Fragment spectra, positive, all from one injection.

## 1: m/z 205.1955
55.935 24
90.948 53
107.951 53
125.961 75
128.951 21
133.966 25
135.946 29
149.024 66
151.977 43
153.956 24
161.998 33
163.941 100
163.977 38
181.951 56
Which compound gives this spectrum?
Tentative composition C15H25+. The call may need more than this one scan. Some main peaks are unassigned, so the spectrum may be mixed. Eluted at 61 s.

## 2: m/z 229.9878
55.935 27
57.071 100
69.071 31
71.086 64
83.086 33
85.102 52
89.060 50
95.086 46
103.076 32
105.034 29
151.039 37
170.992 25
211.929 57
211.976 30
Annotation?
Not annotated. Eluted at 61 s.

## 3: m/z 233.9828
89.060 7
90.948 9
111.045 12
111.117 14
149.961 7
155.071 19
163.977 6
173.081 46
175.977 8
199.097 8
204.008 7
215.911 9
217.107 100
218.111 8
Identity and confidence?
Unknown. Eluted at 62 s.

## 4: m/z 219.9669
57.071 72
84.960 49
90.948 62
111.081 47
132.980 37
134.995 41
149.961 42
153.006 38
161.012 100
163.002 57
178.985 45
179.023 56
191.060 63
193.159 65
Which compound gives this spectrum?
No annotation. Eluted at 62 s.

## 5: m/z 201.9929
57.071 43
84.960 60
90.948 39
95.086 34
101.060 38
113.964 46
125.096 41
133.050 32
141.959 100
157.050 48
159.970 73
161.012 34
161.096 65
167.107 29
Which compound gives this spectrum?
Likely iron adduct ion: FeC6H10O4+. (p = 0.94). Eluted at 62 s.

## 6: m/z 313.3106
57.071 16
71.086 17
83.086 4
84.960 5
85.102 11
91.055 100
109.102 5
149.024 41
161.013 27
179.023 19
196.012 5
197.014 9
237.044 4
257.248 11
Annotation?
Losses from the precursor: C4H8 to 257.248. C20H41O2+; most likely C20H40O2 as [M+H]+. No structure assigned. Eluted at 63 s.

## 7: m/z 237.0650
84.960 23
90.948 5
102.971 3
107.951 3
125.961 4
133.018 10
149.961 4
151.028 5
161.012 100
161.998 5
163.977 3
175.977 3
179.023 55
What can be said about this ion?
Likely calcium adduct ion: CaC7H17O6+. (p = 0.95). Eluted at 63 s.

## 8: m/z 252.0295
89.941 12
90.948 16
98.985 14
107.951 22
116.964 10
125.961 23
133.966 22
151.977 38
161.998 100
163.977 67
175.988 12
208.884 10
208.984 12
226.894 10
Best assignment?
Likely inorganic or metal-containing ion. (p = 0.80). Eluted at 63 s.

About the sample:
Source given for the study: environmental samples
Method: amino acid targeted analysis
Material: fracking fluid
Title: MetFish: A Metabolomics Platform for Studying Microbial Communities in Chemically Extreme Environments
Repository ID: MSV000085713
